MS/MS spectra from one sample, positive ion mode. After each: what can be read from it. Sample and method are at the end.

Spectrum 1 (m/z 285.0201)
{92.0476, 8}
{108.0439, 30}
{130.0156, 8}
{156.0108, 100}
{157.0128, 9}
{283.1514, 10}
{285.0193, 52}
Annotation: [M+H]+ of C10H9ClN4O2S; best candidate, uncertain: Sulfaclozine, Nc1ccc(S(=O)(=O)Nc2cncc(Cl)n2)cc1. Class: Benzene and substituted derivatives. It comes off at 2.4 min.
Ranked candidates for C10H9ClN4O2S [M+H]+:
  Sulfaclozine, Nc1ccc(S(=O)(=O)Nc2cncc(Cl)n2)cc1: 0.56
  Sulfachloropyridazine, Nc1ccc(S(=O)(=O)Nc2ccc(Cl)nn2)cc1: 0.36
  sulfachlorpyrazine, Nc1ccc(S(=O)(=O)Nc2cnc(Cl)cn2)cc1: 0.04
  other: 0.04
Peaks:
  108.0439 C6H6NO+ loss of C4H4ClN3OS
  130.0156 C4H5ClN3+ loss of C6H5NO2S
  156.0108 C6H6NO2S+ loss of C4H4ClN3
  285.0193 C10H10ClN4O2S+ precursor

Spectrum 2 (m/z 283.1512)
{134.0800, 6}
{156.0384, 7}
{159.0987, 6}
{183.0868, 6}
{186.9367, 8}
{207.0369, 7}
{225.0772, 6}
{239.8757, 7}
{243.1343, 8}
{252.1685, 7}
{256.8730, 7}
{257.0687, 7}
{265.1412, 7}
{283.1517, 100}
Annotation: Tentative composition C13H24NaO5+. A better scan would help confirm this. It comes off at 2.3 min.

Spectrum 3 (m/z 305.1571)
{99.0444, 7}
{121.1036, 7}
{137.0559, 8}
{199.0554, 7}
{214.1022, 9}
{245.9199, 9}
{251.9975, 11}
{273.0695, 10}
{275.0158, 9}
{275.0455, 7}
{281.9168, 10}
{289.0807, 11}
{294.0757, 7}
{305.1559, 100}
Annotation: The ion is C12H26NaO7+. Another ion of the same compound would help confirm this. It comes off at 1.7 min.

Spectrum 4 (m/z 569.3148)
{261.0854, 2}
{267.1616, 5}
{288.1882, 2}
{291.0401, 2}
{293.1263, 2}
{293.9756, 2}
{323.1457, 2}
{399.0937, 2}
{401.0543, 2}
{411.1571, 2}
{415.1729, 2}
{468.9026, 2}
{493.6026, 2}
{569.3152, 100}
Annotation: Tentative composition C24H50NaO13+. Another ion of the same compound would help confirm this. It comes off at 2.7 min.

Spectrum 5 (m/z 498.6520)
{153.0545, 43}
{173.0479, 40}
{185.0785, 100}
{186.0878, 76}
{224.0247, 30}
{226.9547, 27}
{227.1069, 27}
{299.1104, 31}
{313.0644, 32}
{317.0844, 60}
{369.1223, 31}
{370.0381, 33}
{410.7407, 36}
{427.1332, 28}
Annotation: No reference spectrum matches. No formula scored well. Small ions: 153.0545 C8H9O3+. It comes off at 1.9 min.

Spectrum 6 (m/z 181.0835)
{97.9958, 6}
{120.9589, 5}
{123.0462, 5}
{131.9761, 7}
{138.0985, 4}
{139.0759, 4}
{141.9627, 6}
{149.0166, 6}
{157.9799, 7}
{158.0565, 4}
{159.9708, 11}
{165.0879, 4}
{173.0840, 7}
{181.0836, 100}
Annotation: Tentative composition C8H14NaO3+. A better scan would help confirm this. It comes off at 1.0 min.

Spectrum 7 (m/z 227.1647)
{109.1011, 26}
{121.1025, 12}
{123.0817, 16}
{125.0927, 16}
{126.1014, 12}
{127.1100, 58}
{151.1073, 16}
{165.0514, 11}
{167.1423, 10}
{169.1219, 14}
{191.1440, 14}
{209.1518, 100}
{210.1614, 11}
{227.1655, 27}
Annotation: Likely formula C13H22O3 ([M+H]+, ion C13H23O3+). It comes off at 2.8 min.

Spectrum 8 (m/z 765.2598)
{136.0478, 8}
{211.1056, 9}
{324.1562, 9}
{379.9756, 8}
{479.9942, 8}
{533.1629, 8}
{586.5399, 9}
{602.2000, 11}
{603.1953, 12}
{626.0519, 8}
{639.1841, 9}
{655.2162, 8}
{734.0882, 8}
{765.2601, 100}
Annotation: The ion is C34H46NaO18+. A better scan would help confirm this. It comes off at 2.6 min.

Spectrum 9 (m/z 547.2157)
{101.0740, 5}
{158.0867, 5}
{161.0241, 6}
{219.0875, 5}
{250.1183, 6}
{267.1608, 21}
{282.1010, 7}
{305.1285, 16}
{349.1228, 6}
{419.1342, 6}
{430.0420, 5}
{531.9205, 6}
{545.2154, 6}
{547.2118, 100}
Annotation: Tentative composition C26H36NaO11+. A better scan would help confirm this. It comes off at 2.8 min.

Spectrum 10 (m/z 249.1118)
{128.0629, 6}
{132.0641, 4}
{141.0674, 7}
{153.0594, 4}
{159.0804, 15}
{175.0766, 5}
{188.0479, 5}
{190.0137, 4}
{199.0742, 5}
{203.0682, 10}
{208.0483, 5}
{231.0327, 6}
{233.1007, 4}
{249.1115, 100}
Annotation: Tentative composition C14H17O4+. It comes off at 2.5 min.

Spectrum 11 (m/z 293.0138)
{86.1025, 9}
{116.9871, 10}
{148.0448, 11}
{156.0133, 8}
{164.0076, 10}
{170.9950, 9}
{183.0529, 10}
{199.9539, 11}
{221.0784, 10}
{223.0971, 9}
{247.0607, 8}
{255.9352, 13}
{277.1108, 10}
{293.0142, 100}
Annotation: The ion is C9H10N4NaO2S2+. Another ion of the same compound would help confirm this. It comes off at 2.1 min.

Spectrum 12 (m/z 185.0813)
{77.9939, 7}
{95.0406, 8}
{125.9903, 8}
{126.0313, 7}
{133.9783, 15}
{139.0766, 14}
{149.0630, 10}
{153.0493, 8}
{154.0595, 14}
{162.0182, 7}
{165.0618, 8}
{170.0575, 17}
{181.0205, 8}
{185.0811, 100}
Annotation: The ion is C9H13O4+. A better scan would help confirm this. It comes off at 1.9 min.

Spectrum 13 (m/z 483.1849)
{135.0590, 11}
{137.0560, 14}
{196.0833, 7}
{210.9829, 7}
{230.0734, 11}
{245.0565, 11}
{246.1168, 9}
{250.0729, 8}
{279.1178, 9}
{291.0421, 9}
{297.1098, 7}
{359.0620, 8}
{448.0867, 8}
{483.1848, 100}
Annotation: Tentative composition C21H32NaO11+. Another ion of the same compound would help confirm this. It comes off at 2.4 min.

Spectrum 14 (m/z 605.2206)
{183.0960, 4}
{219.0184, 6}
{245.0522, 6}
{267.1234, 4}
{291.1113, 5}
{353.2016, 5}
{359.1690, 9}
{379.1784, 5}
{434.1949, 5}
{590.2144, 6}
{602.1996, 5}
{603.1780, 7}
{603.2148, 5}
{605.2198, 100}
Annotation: The ion is C28H38NaO13+. A better scan would help confirm this. It comes off at 2.5 min.

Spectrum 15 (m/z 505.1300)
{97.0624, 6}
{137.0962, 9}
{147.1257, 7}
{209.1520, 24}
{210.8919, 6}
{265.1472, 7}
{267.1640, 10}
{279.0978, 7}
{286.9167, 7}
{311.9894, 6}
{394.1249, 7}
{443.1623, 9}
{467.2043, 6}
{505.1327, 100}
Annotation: Tentative composition C22H26NaO12+. A better scan would help confirm this. It comes off at 2.7 min.

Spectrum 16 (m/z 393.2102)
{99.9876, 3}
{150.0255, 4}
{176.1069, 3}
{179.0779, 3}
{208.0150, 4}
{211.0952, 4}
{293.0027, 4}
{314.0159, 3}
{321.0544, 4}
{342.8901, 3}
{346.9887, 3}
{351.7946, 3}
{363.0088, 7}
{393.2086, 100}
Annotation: The ion is C16H34NaO9+. Another ion of the same compound would help confirm this. It comes off at 2.2 min.

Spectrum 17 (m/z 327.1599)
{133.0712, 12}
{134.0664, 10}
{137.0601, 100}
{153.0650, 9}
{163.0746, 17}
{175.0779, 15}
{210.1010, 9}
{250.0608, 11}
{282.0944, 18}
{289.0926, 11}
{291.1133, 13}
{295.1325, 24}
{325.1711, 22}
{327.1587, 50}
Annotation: Tentative composition C20H23O4+. It comes off at 2.8 min.
Ranked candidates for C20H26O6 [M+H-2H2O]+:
  Secoisolariciresinol, COc1cc(CC(CO)C(CO)Cc2ccc(O)c(OC)c2)ccc1O: 0.11
  other: 0.89
Peaks:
  137.0601 C8H9O2+ loss of C12H14O2
  163.0746 C10H11O2+ loss of C10H12O2
  295.1325 C19H19O3+ loss of CH4O
  327.1587 C20H23O4+ precursor

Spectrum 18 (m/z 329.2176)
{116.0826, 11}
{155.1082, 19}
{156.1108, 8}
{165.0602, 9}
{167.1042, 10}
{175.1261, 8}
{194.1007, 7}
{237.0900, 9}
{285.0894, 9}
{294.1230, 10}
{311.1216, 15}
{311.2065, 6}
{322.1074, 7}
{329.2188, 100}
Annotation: The ion is C15H29N4O4+. A better scan would help confirm this. It comes off at 2.7 min.

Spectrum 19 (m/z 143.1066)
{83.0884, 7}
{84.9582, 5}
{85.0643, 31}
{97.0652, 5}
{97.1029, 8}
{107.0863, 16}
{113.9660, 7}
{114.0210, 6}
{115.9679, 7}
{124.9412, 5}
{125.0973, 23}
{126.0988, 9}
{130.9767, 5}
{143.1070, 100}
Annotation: The ion is C8H15O2+. A better scan would help confirm this. It comes off at 0.8 min.

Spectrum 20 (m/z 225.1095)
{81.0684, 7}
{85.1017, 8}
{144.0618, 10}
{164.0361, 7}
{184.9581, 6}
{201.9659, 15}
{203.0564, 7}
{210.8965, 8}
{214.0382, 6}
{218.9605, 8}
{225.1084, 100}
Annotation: Tentative composition C10H18NaO4+. A better scan would help confirm this. It comes off at 1.0 min.

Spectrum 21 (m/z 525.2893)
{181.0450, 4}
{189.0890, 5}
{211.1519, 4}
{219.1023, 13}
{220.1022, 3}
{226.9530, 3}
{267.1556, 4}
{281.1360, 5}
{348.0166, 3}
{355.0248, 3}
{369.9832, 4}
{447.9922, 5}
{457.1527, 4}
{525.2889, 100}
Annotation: Tentative composition C22H46NaO12+. Another ion of the same compound would help confirm this. It comes off at 2.6 min.

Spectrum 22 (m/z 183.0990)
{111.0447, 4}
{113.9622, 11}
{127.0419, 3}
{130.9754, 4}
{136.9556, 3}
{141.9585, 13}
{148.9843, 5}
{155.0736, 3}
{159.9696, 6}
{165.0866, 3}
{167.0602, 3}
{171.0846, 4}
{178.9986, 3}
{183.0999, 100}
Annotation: Likely inorganic or metal-containing ion. A better scan would help confirm this. It comes off at 0.8 min.

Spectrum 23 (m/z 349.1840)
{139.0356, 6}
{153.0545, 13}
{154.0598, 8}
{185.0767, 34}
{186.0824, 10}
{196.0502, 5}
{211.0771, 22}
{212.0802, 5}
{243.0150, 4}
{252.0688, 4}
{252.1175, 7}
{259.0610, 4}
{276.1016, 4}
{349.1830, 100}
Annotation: Tentative composition C14H30NaO8+. Another ion of the same compound would help confirm this. It comes off at 2.0 min.

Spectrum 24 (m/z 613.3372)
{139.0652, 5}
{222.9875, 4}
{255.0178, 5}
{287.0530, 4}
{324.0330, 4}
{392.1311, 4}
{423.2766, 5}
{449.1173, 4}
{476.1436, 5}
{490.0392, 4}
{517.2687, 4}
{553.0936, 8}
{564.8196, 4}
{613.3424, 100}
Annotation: Tentative composition C26H54NaO14+. Another ion of the same compound would help confirm this. It comes off at 2.8 min.

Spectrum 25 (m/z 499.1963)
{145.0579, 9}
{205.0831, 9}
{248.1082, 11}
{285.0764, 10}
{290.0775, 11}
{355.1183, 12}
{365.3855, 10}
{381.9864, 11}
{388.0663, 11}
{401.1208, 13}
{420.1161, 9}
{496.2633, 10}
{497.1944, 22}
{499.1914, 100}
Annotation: Tentative composition C25H32NaO9+. A better scan would help confirm this. It comes off at 2.6 min.

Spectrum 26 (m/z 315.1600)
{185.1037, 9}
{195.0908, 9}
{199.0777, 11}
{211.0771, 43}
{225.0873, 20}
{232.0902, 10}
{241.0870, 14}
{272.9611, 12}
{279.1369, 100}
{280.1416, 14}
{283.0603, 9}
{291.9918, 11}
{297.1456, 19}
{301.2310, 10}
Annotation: Tentative composition C19H23O4+. A better scan would help confirm this. It comes off at 2.6 min.

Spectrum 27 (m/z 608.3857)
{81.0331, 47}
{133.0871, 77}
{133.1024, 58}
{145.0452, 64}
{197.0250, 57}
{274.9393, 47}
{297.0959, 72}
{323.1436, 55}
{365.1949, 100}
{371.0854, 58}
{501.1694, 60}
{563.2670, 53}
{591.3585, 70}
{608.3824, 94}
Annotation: The ion is C26H58NO14+. A better scan would help confirm this. Some main peaks are unassigned, so the spectrum may be mixed. It comes off at 2.8 min.

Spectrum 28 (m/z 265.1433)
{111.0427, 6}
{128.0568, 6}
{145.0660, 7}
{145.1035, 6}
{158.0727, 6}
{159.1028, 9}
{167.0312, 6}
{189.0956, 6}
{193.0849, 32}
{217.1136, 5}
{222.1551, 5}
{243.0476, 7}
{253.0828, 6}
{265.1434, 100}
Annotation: Tentative composition C15H21O4+. It comes off at 2.3 min.

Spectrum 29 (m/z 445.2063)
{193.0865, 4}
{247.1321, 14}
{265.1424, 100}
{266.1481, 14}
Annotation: Likely formula C21H32O10 ([M+H]+, ion C21H33O10+). A better scan would help confirm this. It comes off at 2.3 min.
Ranked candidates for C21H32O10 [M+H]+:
  dihydrophaseic acid 4-O-glucoside, CC(C=CC1(O)C2(C)COC1(C)CC(OC1OC(CO)C(O)C(O)C1O)C2)=CC(=O)O: 0.19
  other: 0.81
Peaks:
  193.0865 C11H13O3+
  247.1321 C15H19O3+ loss of C6H14O7
  265.1424 C15H21O4+ loss of C6H12O6
